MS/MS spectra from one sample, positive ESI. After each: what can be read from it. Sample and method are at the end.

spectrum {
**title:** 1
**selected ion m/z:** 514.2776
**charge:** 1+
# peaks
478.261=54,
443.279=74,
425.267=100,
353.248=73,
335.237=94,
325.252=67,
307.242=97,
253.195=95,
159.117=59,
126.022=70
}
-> Fragments with one fitting formula: 159.117 C12H15+. Formula candidates: C29H40NO7+ (score 0.14, explains 90%). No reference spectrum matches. RT = 190 s

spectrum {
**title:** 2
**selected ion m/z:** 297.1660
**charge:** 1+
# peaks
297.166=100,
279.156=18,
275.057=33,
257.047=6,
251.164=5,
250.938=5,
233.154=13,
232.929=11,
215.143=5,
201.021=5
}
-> Ion formula probably C14H26NaO5+. A better scan would help confirm this. RT = 191 s

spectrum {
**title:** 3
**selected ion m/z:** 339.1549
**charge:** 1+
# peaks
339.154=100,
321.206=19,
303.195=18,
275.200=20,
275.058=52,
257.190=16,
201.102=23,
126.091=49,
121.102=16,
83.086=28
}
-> Ion formula probably C16H23N2O6+. This spectrum alone may not be enough to confirm it. RT = 191 s.
Peaks: 339.154 C16H23N2O6+ (precursor) | 201.102 C12H13N2O+ | 126.091 C7H12NO+ | 121.102 C9H13+ | 83.086 C6H11+

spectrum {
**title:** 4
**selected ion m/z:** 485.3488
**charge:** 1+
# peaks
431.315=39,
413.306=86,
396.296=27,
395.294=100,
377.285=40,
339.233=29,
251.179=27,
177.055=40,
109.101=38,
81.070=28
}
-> Ion formula probably C27H49O7+. RT = 191 s.
Peaks: 431.315 C27H43O4+ (3 H2O lost) | 413.306 C27H41O3+ (H8O4 lost) | 395.294 C27H39O2+ (H10O5 lost) | 251.179 C19H23+ | 177.055 C10H9O3+ | 109.101 C8H13+ | 81.070 C6H9+

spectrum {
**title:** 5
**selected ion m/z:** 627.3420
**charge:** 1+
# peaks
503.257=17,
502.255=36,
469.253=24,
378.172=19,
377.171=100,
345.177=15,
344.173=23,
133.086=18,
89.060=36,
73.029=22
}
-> Ion C33H47N4O8+, likely [M+H]+ of C33H46N4O8; structure open. A better scan would help confirm this. RT = 192 s.
Peaks: 502.255 C26H36N3O7+ | 469.253 C23H37N2O8+ | 377.171 C19H25N2O6+ | 345.177 C14H25N4O6+ | 73.029 C3H5O2+

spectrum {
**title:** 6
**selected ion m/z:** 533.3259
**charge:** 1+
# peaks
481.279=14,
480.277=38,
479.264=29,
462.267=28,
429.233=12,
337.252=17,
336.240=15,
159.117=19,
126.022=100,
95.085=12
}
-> [M+NH4]+ of C26H45NO7S; probably taurohyocholic acid, CC(CCC(=O)NCCS(=O)(=O)O)C1CCC2C3C(O)C(O)C4CC(O)CCC4(C)C3CCC12C or a near isomer. RT = 193 s.
Peaks: 480.277 C26H42NO5S+ (2 H2O + NH3 lost) | 462.267 C26H40NO4S+ (H9NO3 lost) | 336.240 C16H34NO6+ | 159.117 C12H15+ | 126.022 C2H8NO3S+ | 95.085 C7H11+
Possible structures for C26H45NO7S [M+NH4]+ (probability): taurohyocholic acid, CC(CCC(=O)NCCS(=O)(=O)O)C1CCC2C3C(O)C(O)C4CC(O)CCC4(C)C3CCC12C, p=32% | CC(CCC(=O)NCCS(=O)(=O)O)C1CCC2C3(O)CCC4CC(O)CCC4(C)C3CC(O)C12C, p=12% | Taurocholic acid, CC(CCC(=O)NCCS(=O)(=O)O)C1CCC2C3C(O)CC4CC(O)CCC4(C)C3CC(O)C12C, p=4% | CC(CCC(=O)NCCS(=O)(=O)O)C1CCC2(O)C3C(O)CC4CC(O)CCC4(C)C3CCC12C, p=4% | something else, p=48%

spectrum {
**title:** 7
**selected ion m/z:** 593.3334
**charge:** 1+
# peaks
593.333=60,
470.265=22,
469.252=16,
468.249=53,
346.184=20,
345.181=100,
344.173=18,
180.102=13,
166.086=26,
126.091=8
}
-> [M+H]+ of C33H44N4O6; best candidate, uncertain: Urobilinogen, CCC1=C(C)C(Cc2[nH]c(Cc3[nH]c(CC4NC(=O)C(C)=C4CC)c(C)c3CCC(=O)O)c(CCC(=O)O)c2C)NC1=O. RT = 193 s.
Peaks: 593.333 C33H45N4O6+ (precursor) | 470.265 C26H36N3O5+ | 468.249 C26H34N3O5+ | 345.181 C19H25N2O4+ | 344.173 C19H24N2O4+• | 180.102 C10H14NO2+ | 166.086 C9H12NO2+ | 126.091 C7H12NO+
Possible structures for C33H44N4O6 [M+H]+ (probability): Urobilinogen, CCC1=C(C)C(Cc2[nH]c(Cc3[nH]c(CC4NC(=O)C(C)=C4CC)c(C)c3CCC(=O)O)c(CCC(=O)O)c2C)NC1=O, p=54% | something else, p=46%

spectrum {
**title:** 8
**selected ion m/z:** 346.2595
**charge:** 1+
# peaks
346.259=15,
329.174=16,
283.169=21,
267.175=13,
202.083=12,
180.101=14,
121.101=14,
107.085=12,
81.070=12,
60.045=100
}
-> Ion formula probably C18H36NO5+. A better scan would help confirm this. RT = 194 s.
Peaks: 346.259 C18H36NO5+ (precursor) | 180.101 C10H14NO2+ | 121.101 C9H13+ | 107.085 C8H11+ | 81.070 C6H9+ | 60.045 C2H6NO+

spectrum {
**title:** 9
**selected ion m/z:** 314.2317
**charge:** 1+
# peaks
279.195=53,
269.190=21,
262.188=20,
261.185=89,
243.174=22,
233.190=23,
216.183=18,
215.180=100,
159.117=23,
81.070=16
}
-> Ion C17H32NO4+, likely [M+NH4]+ of C17H28O4; structure open. RT = 194 s.
Peaks: 279.195 C17H27O3+ (H2O + NH3 lost) | 261.185 C17H25O2+ (2 H2O + NH3 lost) | 243.174 C17H23O+ (H9NO3 lost) | 233.190 C16H25O+ (CH7NO3 lost) | 215.180 C16H23+ (CH9NO4 lost) | 159.117 C12H15+ | 81.070 C6H9+

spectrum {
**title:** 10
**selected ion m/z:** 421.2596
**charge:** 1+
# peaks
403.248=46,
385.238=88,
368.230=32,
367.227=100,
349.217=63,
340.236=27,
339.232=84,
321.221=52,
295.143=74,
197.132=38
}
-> Ion C24H37O6+, likely [M+H]+ of C24H36O6; structure open. RT = 195 s.
Peaks: 403.248 C24H35O5+ (H2O lost) | 385.238 C24H33O4+ (2 H2O lost) | 367.227 C24H31O3+ (3 H2O lost) | 349.217 C24H29O2+ (H8O4 lost) | 339.232 C23H31O2+ (CH6O4 lost) | 321.221 C23H29O+ | 197.132 C15H17+

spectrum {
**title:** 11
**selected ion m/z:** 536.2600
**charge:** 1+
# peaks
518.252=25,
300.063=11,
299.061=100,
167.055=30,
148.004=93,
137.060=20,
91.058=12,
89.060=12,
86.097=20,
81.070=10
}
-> Likely siloxane background ion. RT = 195 s

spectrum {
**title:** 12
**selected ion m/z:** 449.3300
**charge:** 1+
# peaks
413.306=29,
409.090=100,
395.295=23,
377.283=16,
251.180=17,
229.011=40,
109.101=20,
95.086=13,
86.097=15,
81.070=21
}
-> Fragments with one fitting formula: 109.101 C8H13+, 95.086 C7H11+, 86.097 C5H12N+, 81.070 C6H9+. Often a marker: 86.097 (leucine or isoleucine immonium); isomers are possible. Formula: undetermined. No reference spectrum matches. RT = 196 s

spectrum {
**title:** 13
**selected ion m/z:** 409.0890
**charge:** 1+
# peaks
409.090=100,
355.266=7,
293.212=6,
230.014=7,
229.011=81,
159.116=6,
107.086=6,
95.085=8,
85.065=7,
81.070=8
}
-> Ion C20H18NaO8+, likely [M+Na]+ of C20H18O8; structure open. Class: Coumarinolignans. RT = 196 s.
Peaks: 409.090 C20H18NaO8+ (precursor) | 229.011 C10H6NaO5+ | 159.116 C12H15+ | 107.086 C8H11+ | 95.085 C7H11+ | 85.065 C5H9O+ | 81.070 C6H9+
Possible structures for C20H18O8 [M+Na]+ (probability): Cleomiscosin A, COc1cc(C2Oc3c(OC)cc4ccc(=O)oc4c3OC2CO)ccc1O, p=15% | COc1cc(C2Oc3c(c(OC)cc4ccc(=O)oc34)OC2OC)ccc1O, p=6% | Cleomiscosin B, COc1cc(C2Oc3c(c(OC)cc4ccc(=O)oc34)OC2CO)ccc1O, p=5% | something else, p=74%

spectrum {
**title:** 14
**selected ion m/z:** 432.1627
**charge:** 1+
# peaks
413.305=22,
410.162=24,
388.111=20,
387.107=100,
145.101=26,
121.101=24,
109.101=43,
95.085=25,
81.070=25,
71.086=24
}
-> Ion C22H26NO8+, likely [M+NH4]+ of C22H22O8; structure open. A better scan would help confirm this. RT = 196 s.
Peaks: 387.107 C20H19O8+ (C2H7N lost) | 145.101 C11H13+ | 121.101 C9H13+ | 109.101 C8H13+ | 95.085 C7H11+ | 81.070 C6H9+ | 71.086 C5H11+

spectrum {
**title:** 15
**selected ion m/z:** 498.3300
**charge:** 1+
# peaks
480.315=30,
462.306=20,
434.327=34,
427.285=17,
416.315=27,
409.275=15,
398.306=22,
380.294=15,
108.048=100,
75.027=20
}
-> Formula: undetermined. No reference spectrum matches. RT = 197 s

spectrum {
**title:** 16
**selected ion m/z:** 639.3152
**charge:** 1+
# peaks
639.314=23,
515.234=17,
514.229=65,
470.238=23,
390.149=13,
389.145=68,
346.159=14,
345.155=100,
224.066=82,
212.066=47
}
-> Formula: undetermined. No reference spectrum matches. RT = 198 s

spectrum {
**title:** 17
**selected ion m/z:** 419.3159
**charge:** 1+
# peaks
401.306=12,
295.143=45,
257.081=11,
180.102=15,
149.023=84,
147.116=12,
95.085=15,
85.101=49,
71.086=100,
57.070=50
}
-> Ion C26H43O4+, likely [M+H]+ of C26H42O4; structure open. Class: Benzene and substituted derivatives. RT = 200 s.
Peaks: 401.306 C26H41O3+ (H2O lost) | 149.023 C8H5O3+ | 147.116 C11H15+ | 95.085 C7H11+ | 85.101 C6H13+ | 71.086 C5H11+ | 57.070 C4H9+
Possible structures for C26H42O4 [M+H]+ (probability): Diisononyl phthalate, CC(C)CCCCCCOC(=O)c1ccccc1C(=O)OCCCCCCC(C)C, p=30% | Bis(3,5,5-trimethylhexyl) phthalate, CC(CCOC(=O)c1ccccc1C(=O)OCCC(C)CC(C)(C)C)CC(C)(C)C, p=4% | something else, p=66%

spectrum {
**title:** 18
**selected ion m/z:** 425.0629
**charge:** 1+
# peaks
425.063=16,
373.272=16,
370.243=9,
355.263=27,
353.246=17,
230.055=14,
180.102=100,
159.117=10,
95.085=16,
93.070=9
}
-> Ion formula probably C20H18KO8+. Another ion of the same compound would help confirm this. Much of the strong signal is not assigned to this ion. RT = 200 s

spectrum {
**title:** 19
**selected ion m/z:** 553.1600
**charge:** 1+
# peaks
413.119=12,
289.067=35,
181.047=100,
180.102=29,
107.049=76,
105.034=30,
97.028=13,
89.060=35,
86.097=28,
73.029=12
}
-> Fragments with one fitting formula: 89.060 C4H9O2+, 86.097 C5H12N+, 73.029 C3H5O2+. Often a marker: 89.060 (polyethylene glycol unit), 86.097 (leucine or isoleucine immonium); isomers are possible. Formula: undetermined. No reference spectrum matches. RT = 200 s

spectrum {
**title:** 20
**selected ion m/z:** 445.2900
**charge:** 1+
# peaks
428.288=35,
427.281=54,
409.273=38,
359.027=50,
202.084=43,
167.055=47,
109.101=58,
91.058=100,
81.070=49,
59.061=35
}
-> Mass differences fit H2O to 427.281. Fragments with one fitting formula: 109.101 C8H13+, 81.070 C6H9+, 59.061 C2H7N2+. Formula: undetermined. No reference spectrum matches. RT = 201 s

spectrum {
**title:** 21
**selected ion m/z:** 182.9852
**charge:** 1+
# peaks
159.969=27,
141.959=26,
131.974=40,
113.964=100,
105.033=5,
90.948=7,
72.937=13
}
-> Likely inorganic or metal-containing ion. RT = 202 s

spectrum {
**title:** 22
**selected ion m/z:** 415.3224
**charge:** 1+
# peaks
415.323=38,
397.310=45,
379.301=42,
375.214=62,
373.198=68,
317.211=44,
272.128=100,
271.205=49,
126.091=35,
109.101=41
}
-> The ion is C27H43O3+. RT = 203 s.
Peaks: 415.323 C27H43O3+ (precursor) | 397.310 C27H41O2+ (H2O lost) | 379.301 C27H39O+ (2 H2O lost) | 317.211 C20H29O3+ (C7H14 lost) | 271.205 C19H27O+ | 109.101 C8H13+

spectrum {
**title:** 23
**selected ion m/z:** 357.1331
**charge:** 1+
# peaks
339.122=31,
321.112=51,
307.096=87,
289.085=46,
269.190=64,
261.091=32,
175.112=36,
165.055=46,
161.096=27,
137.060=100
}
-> Ion C20H21O6+, likely [M+H]+ of C20H20O6; structure open. RT = 205 s.
Peaks: 339.122 C20H19O5+ (H2O lost) | 321.112 C20H17O4+ (2 H2O lost) | 307.096 C19H15O4+ (CH6O2 lost) | 289.085 C19H13O3+ (CH8O3 lost) | 261.091 C18H13O2+ (C2H8O4 lost) | 175.112 C12H15O+ | 165.055 C9H9O3+ | 161.096 C11H13O+ | 137.060 C8H9O2+
Possible structures for C20H20O6 [M+H]+ (probability): Balanophonin, COc1cc(C2Oc3c(OC)cc(C=CC=O)cc3C2CO)ccc1O, p=47% | COc1cc2c(cc1O)-c1c(OC)cc(C=CC=O)cc1C(CO)C2O, p=6% | something else, p=47%

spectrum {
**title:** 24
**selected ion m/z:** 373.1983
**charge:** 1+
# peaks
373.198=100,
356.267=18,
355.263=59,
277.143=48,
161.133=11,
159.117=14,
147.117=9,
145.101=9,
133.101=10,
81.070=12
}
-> Ion C20H30NaO5+, likely [M+Na]+ of C20H30O5; structure open. RT = 206 s.
Peaks: 373.198 C20H30NaO5+ (precursor) | 161.133 C12H17+ | 159.117 C12H15+ | 147.117 C11H15+ | 145.101 C11H13+ | 133.101 C10H13+ | 81.070 C6H9+

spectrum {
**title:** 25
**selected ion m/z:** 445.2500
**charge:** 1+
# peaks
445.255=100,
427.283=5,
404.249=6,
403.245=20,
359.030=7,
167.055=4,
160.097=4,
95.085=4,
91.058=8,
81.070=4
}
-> Fragments with one fitting formula: 95.085 C7H11+, 81.070 C6H9+. Formula: undetermined. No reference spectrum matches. RT = 206 s

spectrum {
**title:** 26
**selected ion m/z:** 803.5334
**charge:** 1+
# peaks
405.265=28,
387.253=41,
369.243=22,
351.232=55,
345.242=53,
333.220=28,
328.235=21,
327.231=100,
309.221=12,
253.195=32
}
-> Formula: undetermined. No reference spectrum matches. RT = 207 s

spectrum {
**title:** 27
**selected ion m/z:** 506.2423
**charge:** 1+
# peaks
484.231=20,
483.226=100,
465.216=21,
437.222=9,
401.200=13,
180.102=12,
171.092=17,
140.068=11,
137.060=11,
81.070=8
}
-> Fragments with one fitting formula: 81.070 C6H9+. Formula: undetermined. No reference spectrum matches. RT = 208 s

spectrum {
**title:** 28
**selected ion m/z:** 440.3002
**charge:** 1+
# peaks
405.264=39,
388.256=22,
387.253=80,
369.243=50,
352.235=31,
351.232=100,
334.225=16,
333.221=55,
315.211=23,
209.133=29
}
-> Ion C24H42NO6+, likely [M+NH4]+ of C24H38O6; structure open. RT = 208 s.
Peaks: 405.264 C24H37O5+ (H2O + NH3 lost) | 387.253 C24H35O4+ (2 H2O + NH3 lost) | 369.243 C24H33O3+ (H9NO3 lost) | 351.232 C24H31O2+ (H11NO4 lost) | 209.133 C16H17+
Possible structures for C24H38O6 [M+NH4]+ (probability): CC(CCC(=O)O)C1CCC2C3C(=O)C(O)C4CC(O)CCC4(C)C3CC(O)C12C, p=15% | CC(CCC(=O)O)C1CCC2C3C(O)CC4CC(O)CCC4(C)C3C(=O)C(O)C12C, p=11% | CC(CCC(=O)O)C1CCC2C3C(O)CC4CC(=O)C(O)CC4(C)C3CC(O)C12C, p=5% | something else, p=69%

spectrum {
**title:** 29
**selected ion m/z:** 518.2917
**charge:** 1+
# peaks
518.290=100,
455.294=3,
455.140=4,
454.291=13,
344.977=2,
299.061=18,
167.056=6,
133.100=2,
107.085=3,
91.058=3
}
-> Ion formula probably C27H45NNaO5S+. Another ion of the same compound would help confirm this. RT = 208 s

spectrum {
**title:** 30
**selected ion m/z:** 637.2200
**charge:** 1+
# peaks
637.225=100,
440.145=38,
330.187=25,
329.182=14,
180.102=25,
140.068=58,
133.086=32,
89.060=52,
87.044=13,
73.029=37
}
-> Fragments with one fitting formula: 89.060 C4H9O2+, 87.044 C4H7O2+, 73.029 C3H5O2+. Often a marker: 89.060 (polyethylene glycol unit); isomers are possible. Formula: undetermined. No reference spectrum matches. RT = 209 s

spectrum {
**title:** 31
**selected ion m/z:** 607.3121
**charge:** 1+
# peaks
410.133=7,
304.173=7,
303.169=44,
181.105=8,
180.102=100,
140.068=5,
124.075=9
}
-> Ion C33H43N4O7+, likely [M+H]+ of C33H42N4O7; structure open. RT = 210 s.
Peaks: 410.133 C21H20N3O6+ | 303.169 C17H23N2O3+ | 180.102 C10H14NO2+ | 124.075 C7H10NO+

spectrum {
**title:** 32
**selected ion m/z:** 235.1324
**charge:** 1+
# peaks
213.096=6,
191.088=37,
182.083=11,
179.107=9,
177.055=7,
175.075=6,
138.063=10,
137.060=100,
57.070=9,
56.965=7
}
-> Ion C14H19O3+, likely [M+H]+ of C14H18O3; structure open. RT = 210 s.
Peaks: 179.107 C11H15O2+ (C3H4O lost) | 177.055 C10H9O3+ (C4H10 lost) | 175.075 C11H11O2+ (C3H8O lost) | 137.060 C8H9O2+ (C6H10O lost) | 57.070 C4H9+

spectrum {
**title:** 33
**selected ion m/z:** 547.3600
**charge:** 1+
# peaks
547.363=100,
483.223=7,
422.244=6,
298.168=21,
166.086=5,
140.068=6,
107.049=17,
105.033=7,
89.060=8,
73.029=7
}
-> Fragments with one fitting formula: 89.060 C4H9O2+, 73.029 C3H5O2+. Often a marker: 89.060 (polyethylene glycol unit); isomers are possible. Formula: undetermined. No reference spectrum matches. RT = 210 s

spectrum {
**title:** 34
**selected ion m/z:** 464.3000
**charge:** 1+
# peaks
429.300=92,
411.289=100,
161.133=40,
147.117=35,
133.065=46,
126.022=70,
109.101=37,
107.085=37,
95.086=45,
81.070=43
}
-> Ion formula probably C26H42NO6+. RT = 210 s.
Peaks: 161.133 C12H17+ | 147.117 C11H15+ | 133.065 C9H9O+ | 109.101 C8H13+ | 107.085 C8H11+ | 95.086 C7H11+ | 81.070 C6H9+

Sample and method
Sample origin: Rattus norvegicus
Mass spectrometer: Q Exactive
Study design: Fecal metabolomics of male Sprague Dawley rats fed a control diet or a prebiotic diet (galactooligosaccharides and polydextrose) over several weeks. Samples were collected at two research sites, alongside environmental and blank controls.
Material: feces
Study: ONR RatStudy
Keywords: Sleep Deprivation
Repository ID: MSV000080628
